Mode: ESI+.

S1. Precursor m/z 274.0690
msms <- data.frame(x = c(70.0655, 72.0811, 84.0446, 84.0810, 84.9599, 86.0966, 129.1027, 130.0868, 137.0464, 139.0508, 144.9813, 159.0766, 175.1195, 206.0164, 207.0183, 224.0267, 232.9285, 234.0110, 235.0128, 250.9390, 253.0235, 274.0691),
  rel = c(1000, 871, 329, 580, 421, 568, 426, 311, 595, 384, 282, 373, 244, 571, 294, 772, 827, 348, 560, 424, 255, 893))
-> Composition C9H17KNO6+; not identified further. Another ion of the same compound would help confirm this. Some main peaks are unassigned, so the spectrum may be mixed. Eluted at 20 s.

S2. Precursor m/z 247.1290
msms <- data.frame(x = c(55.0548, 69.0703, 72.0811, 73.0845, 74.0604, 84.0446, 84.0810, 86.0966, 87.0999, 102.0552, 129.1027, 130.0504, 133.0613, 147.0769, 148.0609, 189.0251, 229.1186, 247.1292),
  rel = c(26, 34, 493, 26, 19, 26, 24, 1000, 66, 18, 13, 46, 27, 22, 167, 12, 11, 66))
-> [M+H]+ of C10H18N2O5; probably Val-Glu, CC(C)C(N)C(=O)NC(CCC(=O)O)C(=O)O or a near isomer. Eluted at 20 s.
Possible structures for C10H18N2O5 [M+H]+ (probability): Val-Glu, CC(C)C(N)C(=O)NC(CCC(=O)O)C(=O)O: 0.72; something else: 0.28

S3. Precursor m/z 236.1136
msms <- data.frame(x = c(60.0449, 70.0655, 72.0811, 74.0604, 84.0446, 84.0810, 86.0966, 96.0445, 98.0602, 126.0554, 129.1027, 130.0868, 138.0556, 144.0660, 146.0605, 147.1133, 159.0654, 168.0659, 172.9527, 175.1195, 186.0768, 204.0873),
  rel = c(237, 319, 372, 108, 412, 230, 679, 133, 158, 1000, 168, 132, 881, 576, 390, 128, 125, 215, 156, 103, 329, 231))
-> Precursor loses CH4O to 204.0873, C6H10O5 to 74.0604. Tentatively Methyl 2-acetamido-2-deoxy-glucopyranoside, COC1OC(CO)C(O)C(O)C1NC(C)=O or a related isomer (C9H17NO6, [M+H]+). Eluted at 22 s.
Possible structures for C9H17NO6 [M+H]+ (probability): Methyl 2-acetamido-2-deoxy-glucopyranoside, COC1OC(CO)C(O)C(O)C1NC(C)=O: 0.20; COC1C(O)C(CO)OC(O)C1NC(C)=O: 0.03; something else: 0.77

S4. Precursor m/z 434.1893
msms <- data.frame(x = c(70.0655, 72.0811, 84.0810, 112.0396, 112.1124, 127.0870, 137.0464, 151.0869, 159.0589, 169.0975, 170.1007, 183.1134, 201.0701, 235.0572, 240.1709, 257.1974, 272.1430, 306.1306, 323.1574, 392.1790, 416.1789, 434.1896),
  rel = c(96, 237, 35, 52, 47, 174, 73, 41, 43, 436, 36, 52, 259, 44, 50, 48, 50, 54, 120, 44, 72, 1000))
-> Precursor loses H2O to 416.1789, C2H2O to 392.1790. Fragment formulas: 416.1789 C17H30N5O3S2+, 323.1574 C12H27N4O2S2+, 169.0975 C8H13N2O2+, 127.0870 C6H11N2O+, 72.0811 C4H10N+, 70.0655 C4H8N+. Likely formula C17H31N5O4S2 ([M+H]+, ion C17H32N5O4S2+). Eluted at 23 s.

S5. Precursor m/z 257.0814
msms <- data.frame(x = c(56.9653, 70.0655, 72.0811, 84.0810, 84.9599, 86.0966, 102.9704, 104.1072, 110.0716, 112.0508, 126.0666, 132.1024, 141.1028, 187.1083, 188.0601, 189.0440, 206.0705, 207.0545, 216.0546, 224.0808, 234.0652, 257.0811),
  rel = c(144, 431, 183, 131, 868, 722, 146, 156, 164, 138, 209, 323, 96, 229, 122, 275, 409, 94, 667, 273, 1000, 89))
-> Reads as calcium adduct ion (CaC9H17N2O4+). Eluted at 24 s.

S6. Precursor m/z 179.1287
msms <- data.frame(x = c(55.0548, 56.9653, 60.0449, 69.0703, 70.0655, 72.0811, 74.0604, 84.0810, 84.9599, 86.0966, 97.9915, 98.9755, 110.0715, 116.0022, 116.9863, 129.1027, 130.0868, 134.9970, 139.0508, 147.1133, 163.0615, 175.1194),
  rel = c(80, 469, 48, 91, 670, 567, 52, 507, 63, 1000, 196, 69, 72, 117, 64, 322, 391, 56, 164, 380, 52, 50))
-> Ion formula probably C9H15N4+. Another ion of the same compound would help confirm this. Eluted at 24 s.

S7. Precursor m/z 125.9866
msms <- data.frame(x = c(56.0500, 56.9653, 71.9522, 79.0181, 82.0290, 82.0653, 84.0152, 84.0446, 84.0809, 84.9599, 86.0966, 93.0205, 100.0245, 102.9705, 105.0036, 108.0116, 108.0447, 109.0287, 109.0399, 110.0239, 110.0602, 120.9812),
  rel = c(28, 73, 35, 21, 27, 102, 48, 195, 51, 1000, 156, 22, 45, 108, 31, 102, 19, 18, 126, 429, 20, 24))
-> Reads as inorganic or metal-containing ion. A better scan would help confirm this. Eluted at 25 s.

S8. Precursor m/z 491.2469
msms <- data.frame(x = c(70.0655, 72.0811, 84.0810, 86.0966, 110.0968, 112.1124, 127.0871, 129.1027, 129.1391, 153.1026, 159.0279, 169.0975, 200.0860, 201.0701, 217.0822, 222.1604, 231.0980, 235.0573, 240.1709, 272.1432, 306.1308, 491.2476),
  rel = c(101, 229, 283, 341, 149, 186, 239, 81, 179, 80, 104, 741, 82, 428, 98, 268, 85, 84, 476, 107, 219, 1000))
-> By mass alone: 169.0975 C8H13N2O2+, 127.0871 C6H11N2O+, 86.0966 C5H12N+, 84.0810 C5H10N+, 72.0811 C4H10N+. Formula: undetermined. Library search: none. Eluted at 26 s.

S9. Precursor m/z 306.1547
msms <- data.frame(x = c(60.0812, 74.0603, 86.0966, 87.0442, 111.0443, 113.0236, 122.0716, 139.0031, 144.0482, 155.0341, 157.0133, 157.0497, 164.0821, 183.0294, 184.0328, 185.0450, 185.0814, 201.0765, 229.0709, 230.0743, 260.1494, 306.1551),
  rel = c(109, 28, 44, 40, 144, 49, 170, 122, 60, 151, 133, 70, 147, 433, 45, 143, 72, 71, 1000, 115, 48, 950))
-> Ion formula probably C13H24NO7+. Eluted at 27 s.

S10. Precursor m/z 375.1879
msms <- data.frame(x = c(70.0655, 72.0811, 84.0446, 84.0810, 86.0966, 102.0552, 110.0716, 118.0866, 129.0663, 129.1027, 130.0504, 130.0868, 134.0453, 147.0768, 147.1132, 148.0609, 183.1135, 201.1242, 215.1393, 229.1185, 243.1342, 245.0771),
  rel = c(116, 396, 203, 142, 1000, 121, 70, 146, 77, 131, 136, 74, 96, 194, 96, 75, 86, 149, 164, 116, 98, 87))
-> Peaks explained: 86.0966 C5H12N+, 72.0811 C4H10N+. Tentatively Leu-Asp-Gln, CC(C)CC(N)C(=O)NC(CC(=O)O)C(=O)NC(CCC(N)=O)C(=O)O or a related isomer (C15H26N4O7, [M+H]+). Class: Polypeptides. Eluted at 28 s.
Possible structures for C15H26N4O7 [M+H]+ (probability): Leu-Asp-Gln, CC(C)CC(N)C(=O)NC(CC(=O)O)C(=O)NC(CCC(N)=O)C(=O)O: 0.16; something else: 0.84

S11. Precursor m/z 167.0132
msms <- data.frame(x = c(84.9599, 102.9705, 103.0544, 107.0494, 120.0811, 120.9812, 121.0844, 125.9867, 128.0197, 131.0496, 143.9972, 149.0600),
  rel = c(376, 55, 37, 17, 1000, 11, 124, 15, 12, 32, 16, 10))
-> Reads as calcium adduct ion (CaC5H7N2O2+). A better scan would help confirm this. Eluted at 28 s.

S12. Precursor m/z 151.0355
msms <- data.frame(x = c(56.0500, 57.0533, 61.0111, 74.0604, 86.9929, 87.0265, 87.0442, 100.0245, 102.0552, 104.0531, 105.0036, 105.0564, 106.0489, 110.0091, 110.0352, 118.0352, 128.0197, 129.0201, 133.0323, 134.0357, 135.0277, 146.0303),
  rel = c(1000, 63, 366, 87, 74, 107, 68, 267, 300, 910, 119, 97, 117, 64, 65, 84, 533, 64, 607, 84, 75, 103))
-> Reads as magnesium adduct ion (MgC5H7N2O2+). A better scan would help confirm this. Eluted at 29 s.

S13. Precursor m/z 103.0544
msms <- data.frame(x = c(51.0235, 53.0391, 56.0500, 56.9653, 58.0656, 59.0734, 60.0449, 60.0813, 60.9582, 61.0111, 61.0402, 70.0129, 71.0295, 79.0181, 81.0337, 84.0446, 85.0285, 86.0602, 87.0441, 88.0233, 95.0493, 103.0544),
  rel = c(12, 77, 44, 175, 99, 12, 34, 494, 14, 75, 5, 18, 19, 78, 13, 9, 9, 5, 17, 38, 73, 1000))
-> Ion formula probably C8H7+. The call may need more than this one scan. Eluted at 31 s.

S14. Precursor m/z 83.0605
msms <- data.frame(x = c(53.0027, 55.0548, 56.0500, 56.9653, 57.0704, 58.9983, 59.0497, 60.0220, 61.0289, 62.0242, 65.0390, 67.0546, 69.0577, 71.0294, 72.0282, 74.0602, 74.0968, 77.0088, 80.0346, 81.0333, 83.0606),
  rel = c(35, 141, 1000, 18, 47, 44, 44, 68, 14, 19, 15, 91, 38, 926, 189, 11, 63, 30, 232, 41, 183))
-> Precursor loses HCN to 56.0500. Composition C4H7N2+; not identified further. A better scan would help confirm this. Some main peaks are unassigned, so the spectrum may be mixed. Eluted at 31 s.

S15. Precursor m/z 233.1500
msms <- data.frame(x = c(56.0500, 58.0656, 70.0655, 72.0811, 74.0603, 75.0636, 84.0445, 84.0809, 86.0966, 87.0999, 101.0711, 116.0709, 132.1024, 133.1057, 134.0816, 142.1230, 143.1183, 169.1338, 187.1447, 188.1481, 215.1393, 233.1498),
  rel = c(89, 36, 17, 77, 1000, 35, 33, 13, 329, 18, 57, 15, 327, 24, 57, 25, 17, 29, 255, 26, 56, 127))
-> Precursor loses CH2O2 to 187.1447. Likely formula C10H20N2O4 ([M+H]+, ion C10H21N2O4+). Eluted at 32 s.
Possible structures for C10H20N2O4 [M+H]+ (probability): Threonylleucine, CC(C)CC(NC(=O)C(N)C(C)O)C(=O)O: 0.30; Thr-Ile, CCC(C)C(NC(=O)C(N)C(C)O)C(=O)O: 0.10; something else: 0.60

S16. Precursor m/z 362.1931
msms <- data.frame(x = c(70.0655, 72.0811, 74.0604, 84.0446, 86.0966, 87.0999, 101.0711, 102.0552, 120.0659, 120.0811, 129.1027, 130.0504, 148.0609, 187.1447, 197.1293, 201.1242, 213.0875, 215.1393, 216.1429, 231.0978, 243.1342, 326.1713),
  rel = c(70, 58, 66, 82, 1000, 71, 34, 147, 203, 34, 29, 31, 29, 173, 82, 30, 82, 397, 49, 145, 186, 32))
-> Assigned ions: 243.1342 C11H19N2O4+, 215.1393 C10H19N2O3+, 120.0659 C4H10NO3+, 86.0966 C5H12N+. Tentatively Leu-Thr-Glu, CC(C)CC(N)C(=O)NC(C(=O)NC(CCC(=O)O)C(=O)O)C(C)O or a related isomer (C15H27N3O7, [M+H]+). Eluted at 33 s.
Possible structures for C15H27N3O7 [M+H]+ (probability): Leu-Glu-Thr, CC(C)CC(N)C(=O)NC(CCC(=O)O)C(=O)NC(C(=O)O)C(C)O: 0.09; Ile-Glu-Thr, CCC(C)C(N)C(=O)NC(CCC(=O)O)C(=O)NC(C(=O)O)C(C)O: 0.05; Leu-Thr-Glu, CC(C)CC(N)C(=O)NC(C(=O)NC(CCC(=O)O)C(=O)O)C(C)O: 0.04; something else: 0.82

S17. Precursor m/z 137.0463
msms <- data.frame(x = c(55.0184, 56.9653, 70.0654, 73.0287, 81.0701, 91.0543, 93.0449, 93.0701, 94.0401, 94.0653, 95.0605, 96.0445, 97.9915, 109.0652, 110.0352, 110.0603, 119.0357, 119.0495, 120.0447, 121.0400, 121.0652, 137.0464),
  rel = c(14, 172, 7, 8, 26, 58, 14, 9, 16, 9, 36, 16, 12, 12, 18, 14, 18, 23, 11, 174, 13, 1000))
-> Precursor loses H2O to 119.0357, HCN to 110.0352. Likely formula C5H4N4O ([M+H]+, ion C5H5N4O+). Eluted at 36 s.

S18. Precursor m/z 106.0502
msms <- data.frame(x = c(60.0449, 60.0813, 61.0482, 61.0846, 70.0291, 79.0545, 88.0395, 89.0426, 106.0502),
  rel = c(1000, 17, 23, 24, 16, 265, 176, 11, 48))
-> Precursor loses H2O to 88.0395, CH2O2 to 60.0449. Fragment formulas: 88.0395 C3H6NO2+, 60.0449 C2H6NO+. Likely SERINE, NC(CO)C(=O)O (C3H7NO3, [M+H]+). Eluted at 37 s.
Possible structures for C3H7NO3 [M+H]+ (probability): SERINE, NC(CO)C(=O)O: 0.84; something else: 0.16

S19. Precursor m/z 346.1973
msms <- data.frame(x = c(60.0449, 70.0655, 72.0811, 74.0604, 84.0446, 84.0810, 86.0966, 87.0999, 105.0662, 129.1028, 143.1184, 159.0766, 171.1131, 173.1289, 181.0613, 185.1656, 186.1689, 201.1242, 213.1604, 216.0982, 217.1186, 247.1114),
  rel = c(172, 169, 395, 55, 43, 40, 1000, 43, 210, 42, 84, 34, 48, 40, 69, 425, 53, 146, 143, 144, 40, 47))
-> Assigned ions: 185.1656 C10H21N2O+, 105.0662 C3H9N2O2+, 86.0966 C5H12N+, 72.0811 C4H10N+. Likely formula C15H27N3O6 ([M+H]+, ion C15H28N3O6+). Class: Polypeptides. Eluted at 38 s.
Possible structures for C15H27N3O6 [M+H]+ (probability): Val-Leu-Asp, CC(C)CC(NC(=O)C(N)C(C)C)C(=O)NC(CC(=O)O)C(=O)O: 0.11; Val-Ile-Asp, CCC(C)C(NC(=O)C(N)C(C)C)C(=O)NC(CC(=O)O)C(=O)O: 0.05; Leu-Val-Asp, CC(C)CC(N)C(=O)NC(C(=O)NC(CC(=O)O)C(=O)O)C(C)C: 0.03; something else: 0.81

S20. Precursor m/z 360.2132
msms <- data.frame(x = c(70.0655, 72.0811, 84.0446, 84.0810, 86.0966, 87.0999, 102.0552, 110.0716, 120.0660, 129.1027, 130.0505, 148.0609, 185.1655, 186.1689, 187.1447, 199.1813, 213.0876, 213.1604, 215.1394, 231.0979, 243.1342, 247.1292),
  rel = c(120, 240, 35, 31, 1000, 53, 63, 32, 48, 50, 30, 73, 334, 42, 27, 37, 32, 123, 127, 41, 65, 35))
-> Tentatively Leu-Val-Glu, CC(C)CC(N)C(=O)NC(C(=O)NC(CCC(=O)O)C(=O)O)C(C)C or a related isomer (C16H29N3O6, [M+H]+). Class: Polypeptides. Eluted at 39 s.
Possible structures for C16H29N3O6 [M+H]+ (probability): Leu-Val-Glu, CC(C)CC(N)C(=O)NC(C(=O)NC(CCC(=O)O)C(=O)O)C(C)C: 0.08; Val-Leu-Glu, CC(C)CC(NC(=O)C(N)C(C)C)C(=O)NC(CCC(=O)O)C(=O)O: 0.06; something else: 0.86

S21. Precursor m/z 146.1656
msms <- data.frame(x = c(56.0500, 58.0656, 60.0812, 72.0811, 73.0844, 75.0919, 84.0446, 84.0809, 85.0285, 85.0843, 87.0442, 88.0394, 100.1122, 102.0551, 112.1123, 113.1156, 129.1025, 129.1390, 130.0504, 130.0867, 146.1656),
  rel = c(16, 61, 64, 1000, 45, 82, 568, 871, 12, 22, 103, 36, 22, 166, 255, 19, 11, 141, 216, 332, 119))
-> Precursor loses NH3 to 129.1390. spermidine, NCCCCNCCCN; C7H19N3, [M+H]+. No standard was run. Some main peaks are unassigned, so the spectrum may be mixed. Eluted at 43 s.

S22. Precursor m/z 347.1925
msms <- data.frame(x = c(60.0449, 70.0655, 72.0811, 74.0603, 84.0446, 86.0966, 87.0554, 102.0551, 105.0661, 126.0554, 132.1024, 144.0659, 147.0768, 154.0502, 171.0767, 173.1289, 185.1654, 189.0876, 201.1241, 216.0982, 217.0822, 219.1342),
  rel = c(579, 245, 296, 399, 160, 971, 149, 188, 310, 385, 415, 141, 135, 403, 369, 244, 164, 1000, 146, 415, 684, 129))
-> Peaks explained: 217.0822 C8H13N2O5+, 189.0876 C7H13N2O4+, 86.0966 C5H12N+. Likely formula C14H26N4O6 ([M+H]+, ion C14H27N4O6+). Eluted at 49 s.

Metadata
Organism: Mus musculus
Mass spectrometer: Q Exactive
Material: feces
Dataset: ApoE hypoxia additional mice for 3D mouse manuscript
